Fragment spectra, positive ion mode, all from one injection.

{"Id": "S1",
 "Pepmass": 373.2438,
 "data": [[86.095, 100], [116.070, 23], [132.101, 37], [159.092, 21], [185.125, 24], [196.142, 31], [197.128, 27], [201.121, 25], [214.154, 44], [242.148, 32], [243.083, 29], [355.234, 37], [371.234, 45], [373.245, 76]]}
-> Tentative composition C17H33N4O5+. Confidence 0.79. It comes off at 2.5 min.
Peak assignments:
86.095: C5H12N+
116.070: C5H10NO2+
132.101: C6H14NO2+
159.092: C10H11N2+
196.142: C10H18N3O+
197.128: C10H17N2O2+
201.121: C9H17N2O3+
214.154: C10H20N3O2+
242.148: C11H20N3O3+
355.234: C17H31N4O4+
373.245: C17H33N4O5+ (precursor)

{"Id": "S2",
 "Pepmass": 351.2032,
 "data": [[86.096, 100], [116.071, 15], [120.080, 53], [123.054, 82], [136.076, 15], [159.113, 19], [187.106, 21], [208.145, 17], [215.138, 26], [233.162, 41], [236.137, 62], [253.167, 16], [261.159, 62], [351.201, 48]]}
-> Likely formula C17H26N4O4 ([M+H]+, ion C17H27N4O4+). A better scan would help confirm this. Confidence 0.73. It comes off at 2.5 min.
Peak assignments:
86.096: C5H12N+
116.071: C5H10NO2+
120.080: C8H10N+
123.054: C6H7N2O+
136.076: C8H10NO+
159.113: C7H15N2O2+
187.106: C8H15N2O3+
215.138: C10H19N2O3+
236.137: C12H18N3O2+
261.159: C15H21N2O2+
351.201: C17H27N4O4+ (precursor)

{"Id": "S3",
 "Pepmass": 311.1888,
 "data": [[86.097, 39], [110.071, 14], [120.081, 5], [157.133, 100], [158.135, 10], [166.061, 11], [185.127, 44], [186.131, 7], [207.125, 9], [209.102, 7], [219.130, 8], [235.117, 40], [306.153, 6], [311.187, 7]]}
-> Small ions: 120.081 C8H10N+, 86.097 C5H12N+. Possible markers: 86.097 (leucine or isoleucine immonium). It comes off at 2.5 min.

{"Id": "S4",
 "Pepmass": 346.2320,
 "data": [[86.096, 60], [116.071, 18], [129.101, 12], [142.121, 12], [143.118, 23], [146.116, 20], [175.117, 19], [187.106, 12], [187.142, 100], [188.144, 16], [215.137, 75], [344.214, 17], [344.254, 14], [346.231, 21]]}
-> Likely formula C16H31N3O5 ([M+H]+, ion C16H32N3O5+). A better scan would help confirm this. Confidence 0.89. It comes off at 2.5 min.
Peak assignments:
86.096: C5H12N+
116.071: C5H10NO2+
129.101: C6H13N2O+
142.121: C8H16NO+
143.118: C7H15N2O+
146.116: C7H16NO2+
187.106: C8H15N2O3+
187.142: C9H19N2O2+
215.137: C10H19N2O3+
346.231: C16H32N3O5+ (precursor)

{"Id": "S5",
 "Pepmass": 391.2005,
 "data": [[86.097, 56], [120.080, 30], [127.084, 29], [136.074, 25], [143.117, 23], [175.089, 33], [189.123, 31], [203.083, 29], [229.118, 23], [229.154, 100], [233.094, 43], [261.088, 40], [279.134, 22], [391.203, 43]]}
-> Likely formula C16H30N4O5S ([M+H]+, ion C16H31N4O5S+). Confidence 0.74. It comes off at 2.5 min.
Peak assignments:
86.097: C5H12N+
120.080: C8H10N+
143.117: C7H15N2O+
175.089: C7H15N2OS+
189.123: C8H17N2O3+
229.118: C10H17N2O4+
229.154: C11H21N2O3+
233.094: C9H17N2O3S+
261.088: C10H17N2O4S+
391.203: C16H31N4O5S+ (precursor)
Ranked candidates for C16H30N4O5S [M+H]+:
CCC(C)C(NC(=O)CNC(=O)C(CCSC)NC(=O)C(C)N)C(=O)O (in silico), p=0.06
CCC(C)C(NC(=O)CNC(=O)C(CCSC)NC(=O)CCN)C(=O)O, p=0.06
not listed, p=0.88

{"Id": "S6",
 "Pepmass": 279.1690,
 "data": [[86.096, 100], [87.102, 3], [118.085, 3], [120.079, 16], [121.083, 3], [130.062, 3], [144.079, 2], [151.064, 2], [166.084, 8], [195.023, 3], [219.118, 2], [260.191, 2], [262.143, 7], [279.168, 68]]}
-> Likely H-Ile-Phe, CCC(C)C(N)C(=O)NC(Cc1ccccc1)C(=O)O or a close isomer (C15H22N2O3, [M+H]+). Likely class: Carboxylic acids and derivatives. Confidence 0.71. It comes off at 2.5 min.
Peak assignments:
86.096: C5H12N+
120.079: C8H10N+
166.084: C9H12NO2+
262.143: C15H20NO3+
279.168: C15H23N2O3+ (precursor)
Ranked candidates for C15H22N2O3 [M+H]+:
H-Ile-Phe, CCC(C)C(N)C(=O)NC(Cc1ccccc1)C(=O)O, p=0.34
H-Leu-Phe-OH, CC(C)CC(N)C(=O)NC(Cc1ccccc1)C(=O)O, p=0.22
not listed, p=0.44

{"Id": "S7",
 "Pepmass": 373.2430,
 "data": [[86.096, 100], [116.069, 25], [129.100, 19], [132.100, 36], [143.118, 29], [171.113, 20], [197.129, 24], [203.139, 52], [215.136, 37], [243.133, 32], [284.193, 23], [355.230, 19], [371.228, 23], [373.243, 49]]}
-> Tentative composition C17H33N4O5+. A better scan would help confirm this. Confidence 0.85. It comes off at 2.5 min.
Peak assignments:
86.096: C5H12N+
129.100: C6H13N2O+
132.100: C6H14NO2+
143.118: C7H15N2O+
171.113: C8H15N2O2+
197.129: C10H17N2O2+
203.139: C9H19N2O3+
215.136: C10H19N2O3+
243.133: C11H19N2O4+
355.230: C17H31N4O4+
373.243: C17H33N4O5+ (precursor)
Ranked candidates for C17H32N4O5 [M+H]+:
Leu-Gln-Leu, CC(C)CC(N)C(=O)NC(CCC(N)=O)C(=O)NC(CC(C)C)C(=O)O, p=0.08
Leu-Gln-Ile, CCC(C)C(NC(=O)C(CCC(N)=O)NC(=O)C(N)CC(C)C)C(=O)O, p=0.05
Gln-Ile-Leu, CCC(C)C(NC(=O)C(N)CCC(N)=O)C(=O)NC(CC(C)C)C(=O)O, p=0.04
not listed, p=0.83

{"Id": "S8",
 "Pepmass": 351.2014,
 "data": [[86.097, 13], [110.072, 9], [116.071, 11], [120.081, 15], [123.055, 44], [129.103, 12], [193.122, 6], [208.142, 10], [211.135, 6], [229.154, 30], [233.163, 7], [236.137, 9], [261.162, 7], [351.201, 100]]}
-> Tentative composition C17H27N4O4+. Confidence 0.51. It comes off at 2.5 min.
Peak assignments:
86.097: C5H12N+
116.071: C5H10NO2+
120.081: C8H10N+
123.055: C6H7N2O+
129.103: C6H13N2O+
193.122: C12H17O2+
208.142: C11H18N3O+
229.154: C11H21N2O3+
233.163: C14H21N2O+
236.137: C12H18N3O2+
351.201: C17H27N4O4+ (precursor)

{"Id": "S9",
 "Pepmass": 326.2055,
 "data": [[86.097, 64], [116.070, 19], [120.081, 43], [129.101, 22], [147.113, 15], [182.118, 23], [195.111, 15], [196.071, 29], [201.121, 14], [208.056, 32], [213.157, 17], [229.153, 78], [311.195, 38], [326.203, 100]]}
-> Likely formula C16H27N3O4 ([M+H]+, ion C16H28N3O4+). A better scan would help confirm this. Confidence 0.75. It comes off at 2.6 min.
Peak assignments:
86.097: C5H12N+
116.070: C5H10NO2+
120.081: C8H10N+
129.101: C6H13N2O+
147.113: C6H15N2O2+
182.118: C10H16NO2+
195.111: C10H15N2O2+
196.071: C8H10N3O3+
201.121: C9H17N2O3+
213.157: C11H21N2O2+
229.153: C11H21N2O3+
326.203: C16H28N3O4+ (precursor)
Ranked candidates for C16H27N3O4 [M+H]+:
Pro-Pro-Ile, CCC(C)C(NC(=O)C1CCCN1C(=O)C1CCCN1)C(=O)O, p=0.16
CC(C)C(NC(=O)C1CCN(C(=O)C2CCCN2)CC1)C(=O)O, p=0.04
Ile-Pro-Pro, CCC(C)C(N)C(=O)N1CCCC1C(=O)N1CCCC1C(=O)O, p=0.04
Pro-Ile-Pro, CCC(C)C(NC(=O)C1CCCN1)C(=O)N1CCCC1C(=O)O, p=0.03
Pro-Pro-Leu, CC(C)CC(NC(=O)C1CCCN1C(=O)C1CCCN1)C(=O)O, p=0.03
not listed, p=0.70

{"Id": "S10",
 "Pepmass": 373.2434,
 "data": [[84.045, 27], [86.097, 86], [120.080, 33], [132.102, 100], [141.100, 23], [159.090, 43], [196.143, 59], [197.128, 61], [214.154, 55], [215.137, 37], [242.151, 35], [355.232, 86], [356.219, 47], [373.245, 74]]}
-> Tentatively Gln-Leu-Ile, CCC(C)C(NC(=O)C(CC(C)C)NC(=O)C(N)CCC(N)=O)C(=O)O or a related isomer (C17H32N4O5, [M+H]+). Confidence 0.50. It comes off at 2.6 min.
Peak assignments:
84.045: C4H6NO+
86.097: C5H12N+
120.080: C8H10N+
132.102: C6H14NO2+
159.090: C10H11N2+
196.143: C10H18N3O+
197.128: C10H17N2O2+
214.154: C10H20N3O2+
215.137: C10H19N2O3+
355.232: C17H31N4O4+
356.219: C17H30N3O5+
373.245: C17H33N4O5+ (precursor)
Ranked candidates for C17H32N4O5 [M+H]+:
Gln-Leu-Leu, CC(C)CC(NC(=O)C(CC(C)C)NC(=O)C(N)CCC(N)=O)C(=O)O, p=0.06
Gln-Ile-Leu, CCC(C)C(NC(=O)C(N)CCC(N)=O)C(=O)NC(CC(C)C)C(=O)O, p=0.04
Gln-Leu-Ile, CCC(C)C(NC(=O)C(CC(C)C)NC(=O)C(N)CCC(N)=O)C(=O)O, p=0.03
not listed, p=0.87

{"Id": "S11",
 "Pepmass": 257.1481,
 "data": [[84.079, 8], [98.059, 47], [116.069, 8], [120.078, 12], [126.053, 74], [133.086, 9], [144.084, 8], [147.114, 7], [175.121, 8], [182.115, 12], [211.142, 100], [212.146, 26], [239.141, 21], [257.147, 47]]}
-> Likely formula C12H20N2O4 ([M+H]+, ion C12H21N2O4+). Likely class: Carboxylic acids and derivatives. Confidence 0.82. It comes off at 2.6 min.
Peak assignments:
98.059: C5H8NO+
116.069: C5H10NO2+
126.053: C6H8NO2+
133.086: C6H13O3+
147.114: C6H15N2O2+
175.121: C11H15N2+
211.142: C11H19N2O2+
257.147: C12H21N2O4+ (precursor)
Ranked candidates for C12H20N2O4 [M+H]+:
CCC(C)C(NC(=O)C1CCCN1C=O)C(=O)O (in silico), p=0.09
CCC(C)C(NC(=O)CN1CCCC1=O)C(=O)O, p=0.07
CCC(C)C(NC(=O)C1CCC(=O)N1C)C(=O)O, p=0.05
CC(C)CC(NC(=O)C1CCCN1C=O)C(=O)O (in silico), p=0.03
not listed, p=0.76

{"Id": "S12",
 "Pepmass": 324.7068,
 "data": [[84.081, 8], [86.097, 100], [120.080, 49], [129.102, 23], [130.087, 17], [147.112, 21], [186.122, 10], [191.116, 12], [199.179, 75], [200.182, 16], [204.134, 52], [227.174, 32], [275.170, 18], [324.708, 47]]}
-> Small ions: 86.097 C5H12N+, 84.081 C5H10N+. Possible markers: 86.097 (leucine or isoleucine immonium). It comes off at 2.6 min.

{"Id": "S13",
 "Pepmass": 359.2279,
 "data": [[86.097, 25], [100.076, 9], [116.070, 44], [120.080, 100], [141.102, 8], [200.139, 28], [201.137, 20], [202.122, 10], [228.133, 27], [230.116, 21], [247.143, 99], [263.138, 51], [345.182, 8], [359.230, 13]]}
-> Tentative composition C16H31N4O5+. Confidence 0.59. It comes off at 2.6 min.
Peak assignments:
86.097: C5H12N+
100.076: C5H10NO+
116.070: C5H10NO2+
120.080: C8H10N+
141.102: C7H13N2O+
200.139: C9H18N3O2+
201.137: C13H17N2+
202.122: C13H16NO+
228.133: C10H18N3O3+
230.116: C14H16NO2+
247.143: C14H19N2O2+
263.138: C14H19N2O3+
359.230: C16H31N4O5+ (precursor)

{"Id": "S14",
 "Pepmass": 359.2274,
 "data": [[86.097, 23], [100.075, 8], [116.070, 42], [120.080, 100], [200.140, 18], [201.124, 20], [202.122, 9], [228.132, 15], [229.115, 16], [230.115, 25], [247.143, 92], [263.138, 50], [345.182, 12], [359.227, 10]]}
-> Tentative composition C16H31N4O5+. Confidence 0.59. It comes off at 2.6 min.
Peak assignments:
86.097: C5H12N+
100.075: C5H10NO+
116.070: C5H10NO2+
120.080: C8H10N+
200.140: C9H18N3O2+
201.124: C9H17N2O3+
202.122: C13H16NO+
228.132: C10H18N3O3+
230.115: C14H16NO2+
247.143: C14H19N2O2+
263.138: C14H19N2O3+
359.227: C16H31N4O5+ (precursor)

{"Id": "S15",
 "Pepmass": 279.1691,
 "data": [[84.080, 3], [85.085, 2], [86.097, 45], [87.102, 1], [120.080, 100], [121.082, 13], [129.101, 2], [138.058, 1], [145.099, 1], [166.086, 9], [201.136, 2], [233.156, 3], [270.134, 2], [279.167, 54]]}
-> Tentatively H-Phe-Leu-OH, CC(C)CC(NC(=O)C(N)Cc1ccccc1)C(=O)O or a related isomer (C15H22N2O3, [M+H]+). Likely class: Carboxylic acids and derivatives. Confidence 0.54. It comes off at 2.7 min.
Peak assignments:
86.097: C5H12N+
120.080: C8H10N+
166.086: C9H12NO2+
279.167: C15H23N2O3+ (precursor)

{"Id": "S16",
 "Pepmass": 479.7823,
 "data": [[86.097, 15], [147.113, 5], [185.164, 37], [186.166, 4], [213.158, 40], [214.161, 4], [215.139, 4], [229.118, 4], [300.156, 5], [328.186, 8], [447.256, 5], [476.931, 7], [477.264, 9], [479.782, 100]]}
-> Small ions: 86.097 C5H12N+. Possible markers: 86.097 (leucine or isoleucine immonium). It comes off at 2.7 min.

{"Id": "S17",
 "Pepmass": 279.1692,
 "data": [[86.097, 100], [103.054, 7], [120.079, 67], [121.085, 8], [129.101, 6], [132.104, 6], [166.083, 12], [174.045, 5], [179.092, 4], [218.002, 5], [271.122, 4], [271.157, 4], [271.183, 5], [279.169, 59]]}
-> Tentatively H-Ile-Phe, CCC(C)C(N)C(=O)NC(Cc1ccccc1)C(=O)O or a related isomer (C15H22N2O3, [M+H]+). Likely class: Carboxylic acids and derivatives. Confidence 0.70. It comes off at 2.7 min.
Peak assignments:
86.097: C5H12N+
103.054: C8H7+
120.079: C8H10N+
129.101: C6H13N2O+
279.169: C15H23N2O3+ (precursor)
Ranked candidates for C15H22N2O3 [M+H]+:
H-Ile-Phe, CCC(C)C(N)C(=O)NC(Cc1ccccc1)C(=O)O, p=0.33
H-Leu-Phe-OH, CC(C)CC(N)C(=O)NC(Cc1ccccc1)C(=O)O, p=0.22
not listed, p=0.45

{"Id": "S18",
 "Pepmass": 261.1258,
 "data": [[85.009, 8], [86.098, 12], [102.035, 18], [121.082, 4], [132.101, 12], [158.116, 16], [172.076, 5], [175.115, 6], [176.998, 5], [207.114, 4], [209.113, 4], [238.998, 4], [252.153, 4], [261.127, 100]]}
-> Tentative composition C11H21N2O3S+. A better scan would help confirm this. It comes off at 2.7 min.

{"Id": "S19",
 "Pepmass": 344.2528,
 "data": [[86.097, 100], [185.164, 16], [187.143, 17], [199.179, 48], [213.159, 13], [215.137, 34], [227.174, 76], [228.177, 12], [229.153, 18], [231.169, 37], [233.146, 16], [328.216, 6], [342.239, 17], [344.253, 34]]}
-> Tentatively Leu-Ile-Val, CCC(C)C(NC(=O)C(N)CC(C)C)C(=O)NC(C(=O)O)C(C)C or a related isomer (C17H33N3O4, [M+H]+). Confidence 0.51. It comes off at 2.7 min.
Peak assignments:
86.097: C5H12N+
185.164: C10H21N2O+
187.143: C9H19N2O2+
199.179: C11H23N2O+
213.159: C11H21N2O2+
215.137: C10H19N2O3+
227.174: C12H23N2O2+
229.153: C11H21N2O3+
231.169: C11H23N2O3+
344.253: C17H34N3O4+ (precursor)

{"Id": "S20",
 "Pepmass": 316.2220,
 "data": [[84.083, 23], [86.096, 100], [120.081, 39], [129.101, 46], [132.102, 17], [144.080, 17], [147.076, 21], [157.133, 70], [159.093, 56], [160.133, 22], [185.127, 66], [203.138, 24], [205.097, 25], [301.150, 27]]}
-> Likely formula C15H29N3O4 ([M+H]+, ion C15H30N3O4+). Confidence 0.89. It comes off at 2.8 min.
Peak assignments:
86.096: C5H12N+
120.081: C8H10N+
129.101: C6H13N2O+
132.102: C6H14NO2+
144.080: C10H10N+
147.076: C5H11N2O3+
157.133: C8H17N2O+
159.093: C10H11N2+
160.133: C8H18NO2+
185.127: C9H17N2O2+
203.138: C9H19N2O3+

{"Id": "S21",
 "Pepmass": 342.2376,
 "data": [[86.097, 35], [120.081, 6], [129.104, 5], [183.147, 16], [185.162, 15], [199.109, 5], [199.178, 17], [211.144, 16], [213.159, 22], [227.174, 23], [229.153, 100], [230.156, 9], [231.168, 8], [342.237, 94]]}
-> Tentatively diprotin A, CCC(C)C(N)C(=O)N1CCCC1C(=O)NC(C(=O)O)C(C)CC or a related isomer (C17H31N3O4, [M+H]+). Likely class: Carboxylic acids and derivatives. Confidence 0.61. It comes off at 2.8 min.
Peak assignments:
86.097: C5H12N+
120.081: C8H10N+
183.147: C10H19N2O+
199.109: C14H15O+
199.178: C11H23N2O+
211.144: C11H19N2O2+
213.159: C11H21N2O2+
227.174: C12H23N2O2+
229.153: C11H21N2O3+
231.168: C11H23N2O3+
342.237: C17H32N3O4+ (precursor)
Ranked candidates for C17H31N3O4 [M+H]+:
diprotin A, CCC(C)C(N)C(=O)N1CCCC1C(=O)NC(C(=O)O)C(C)CC, p=0.16
not listed, p=0.84

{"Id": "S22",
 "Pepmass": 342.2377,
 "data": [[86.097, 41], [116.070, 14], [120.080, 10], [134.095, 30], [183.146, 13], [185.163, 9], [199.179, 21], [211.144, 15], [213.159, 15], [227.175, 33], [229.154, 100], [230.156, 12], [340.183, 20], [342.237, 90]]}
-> Likely diprotin A, CCC(C)C(N)C(=O)N1CCCC1C(=O)NC(C(=O)O)C(C)CC or a close isomer (C17H31N3O4, [M+H]+). Likely class: Carboxylic acids and derivatives. Confidence 0.89. It comes off at 2.8 min.
Peak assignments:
86.097: C5H12N+
116.070: C5H10NO2+
120.080: C8H10N+
134.095: C9H12N+
185.163: C10H21N2O+
199.179: C11H23N2O+
211.144: C11H19N2O2+
213.159: C11H21N2O2+
227.175: C12H23N2O2+
229.154: C11H21N2O3+
342.237: C17H32N3O4+ (precursor)
Ranked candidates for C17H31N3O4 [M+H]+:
diprotin A, CCC(C)C(N)C(=O)N1CCCC1C(=O)NC(C(=O)O)C(C)CC, p=0.31
Leu-Pro-Ile, CCC(C)C(NC(=O)C1CCCN1C(=O)C(N)CC(C)C)C(=O)O, p=0.06
Ile-Pro-Leu, CCC(C)C(N)C(=O)N1CCCC1C(=O)NC(CC(C)C)C(=O)O, p=0.04
Leu-Pro-Leu, CC(C)CC(N)C(=O)N1CCCC1C(=O)NC(CC(C)C)C(=O)O, p=0.03
not listed, p=0.56

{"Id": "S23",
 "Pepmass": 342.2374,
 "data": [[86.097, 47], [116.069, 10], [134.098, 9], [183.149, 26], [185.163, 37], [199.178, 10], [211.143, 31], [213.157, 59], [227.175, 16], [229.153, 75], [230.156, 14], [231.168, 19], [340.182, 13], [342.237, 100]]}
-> Tentatively diprotin A, CCC(C)C(N)C(=O)N1CCCC1C(=O)NC(C(=O)O)C(C)CC or a related isomer (C17H31N3O4, [M+H]+). Likely class: Carboxylic acids and derivatives. Confidence 0.60. It comes off at 2.8 min.
Peak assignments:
86.097: C5H12N+
116.069: C5H10NO2+
183.149: C10H19N2O+
185.163: C10H21N2O+
199.178: C11H23N2O+
211.143: C11H19N2O2+
213.157: C11H21N2O2+
227.175: C12H23N2O2+
229.153: C11H21N2O3+
231.168: C11H23N2O3+
342.237: C17H32N3O4+ (precursor)
Ranked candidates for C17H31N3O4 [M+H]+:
diprotin A, CCC(C)C(N)C(=O)N1CCCC1C(=O)NC(C(=O)O)C(C)CC, p=0.15
not listed, p=0.85

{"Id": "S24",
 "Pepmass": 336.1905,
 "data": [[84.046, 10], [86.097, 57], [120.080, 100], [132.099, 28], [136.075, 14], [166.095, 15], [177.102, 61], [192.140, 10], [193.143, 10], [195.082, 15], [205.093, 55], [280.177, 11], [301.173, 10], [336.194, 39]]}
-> Likely formula C17H25N3O4 ([M+H]+, ion C17H26N3O4+). Confidence 0.84. It comes off at 2.8 min.
Peak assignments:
84.046: C4H6NO+
86.097: C5H12N+
120.080: C8H10N+
136.075: C8H10NO+
177.102: C10H13N2O+
193.143: C9H21O4+
336.194: C17H26N3O4+ (precursor)
Ranked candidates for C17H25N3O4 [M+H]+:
Phe-Gly-Leu, CC(C)CC(NC(=O)CNC(=O)C(N)Cc1ccccc1)C(=O)O, p=0.20
Gly-Phe-Leu, CC(C)CC(NC(=O)C(Cc1ccccc1)NC(=O)CN)C(=O)O, p=0.13
Leu-Gly-Phe, CC(C)CC(N)C(=O)NCC(=O)NC(Cc1ccccc1)C(=O)O, p=0.07
Gly-Phe-Ile, CCC(C)C(NC(=O)C(Cc1ccccc1)NC(=O)CN)C(=O)O, p=0.06
Phe-Gly-Ile, CCC(C)C(NC(=O)CNC(=O)C(N)Cc1ccccc1)C(=O)O, p=0.05
not listed, p=0.49

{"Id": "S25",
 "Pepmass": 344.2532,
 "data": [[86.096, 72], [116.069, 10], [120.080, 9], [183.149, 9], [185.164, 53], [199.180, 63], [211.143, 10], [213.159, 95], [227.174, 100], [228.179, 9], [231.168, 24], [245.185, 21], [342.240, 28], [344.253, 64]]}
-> Tentatively Ile-Val-Leu, CCC(C)C(N)C(=O)NC(C(=O)NC(CC(C)C)C(=O)O)C(C)C or a related isomer (C17H33N3O4, [M+H]+). Likely class: Polypeptides. Confidence 0.50. It comes off at 2.9 min.
Peak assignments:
86.096: C5H12N+
116.069: C5H10NO2+
120.080: C8H10N+
183.149: C10H19N2O+
185.164: C10H21N2O+
199.180: C11H23N2O+
211.143: C11H19N2O2+
213.159: C11H21N2O2+
227.174: C12H23N2O2+
231.168: C11H23N2O3+
245.185: C12H25N2O3+
344.253: C17H34N3O4+ (precursor)

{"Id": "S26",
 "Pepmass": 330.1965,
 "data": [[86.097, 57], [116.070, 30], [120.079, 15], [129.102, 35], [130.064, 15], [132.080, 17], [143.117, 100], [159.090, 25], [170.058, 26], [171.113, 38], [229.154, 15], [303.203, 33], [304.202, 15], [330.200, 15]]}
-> Small ions: 116.070 C5H10NO2+, 86.097 C5H12N+. Possible markers: 86.097 (leucine or isoleucine immonium). It comes off at 2.9 min.

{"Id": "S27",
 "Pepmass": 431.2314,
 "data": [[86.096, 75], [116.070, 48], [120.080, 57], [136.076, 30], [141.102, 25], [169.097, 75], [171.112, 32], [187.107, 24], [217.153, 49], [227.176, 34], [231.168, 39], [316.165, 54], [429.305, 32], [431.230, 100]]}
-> Tentative composition C22H31N4O5+. A better scan would help confirm this. Confidence 0.77. It comes off at 2.9 min.
Peak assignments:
86.096: C5H12N+
116.070: C5H10NO2+
120.080: C8H10N+
136.076: C8H10NO+
141.102: C7H13N2O+
169.097: C8H13N2O2+
171.112: C8H15N2O2+
187.107: C8H15N2O3+
217.153: C10H21N2O3+
227.176: C12H23N2O2+
231.168: C11H23N2O3+
316.165: C17H22N3O3+
431.230: C22H31N4O5+ (precursor)

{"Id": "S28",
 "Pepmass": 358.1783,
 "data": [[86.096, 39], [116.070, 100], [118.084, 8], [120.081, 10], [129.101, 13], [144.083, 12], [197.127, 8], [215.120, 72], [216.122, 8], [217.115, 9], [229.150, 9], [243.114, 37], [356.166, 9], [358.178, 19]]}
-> Likely formula C16H27N3O4S ([M+H]+, ion C16H28N3O4S+). Likely class: Carboxylic acids and derivatives. Confidence 0.81. It comes off at 3.0 min.
Peak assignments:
86.096: C5H12N+
116.070: C5H10NO2+
120.081: C8H10N+
129.101: C6H13N2O+
144.083: C7H14NS+
197.127: C10H17N2O2+
215.120: C10H19N2OS+
358.178: C16H28N3O4S+ (precursor)

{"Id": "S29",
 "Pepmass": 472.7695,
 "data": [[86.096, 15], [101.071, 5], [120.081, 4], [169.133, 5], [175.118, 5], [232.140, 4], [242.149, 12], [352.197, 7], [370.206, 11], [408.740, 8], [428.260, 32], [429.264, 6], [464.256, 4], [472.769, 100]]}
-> Small ions: 120.081 C8H10N+, 101.071 C4H9N2O+, 86.096 C5H12N+. Possible markers: 86.096 (leucine or isoleucine immonium). It comes off at 3.0 min.

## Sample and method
Source: Mus musculus
Instrument: maXis
Preparation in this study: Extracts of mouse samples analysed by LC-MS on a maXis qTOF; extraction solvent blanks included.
Genotype: wild type
Model: MUP-uPA
Project: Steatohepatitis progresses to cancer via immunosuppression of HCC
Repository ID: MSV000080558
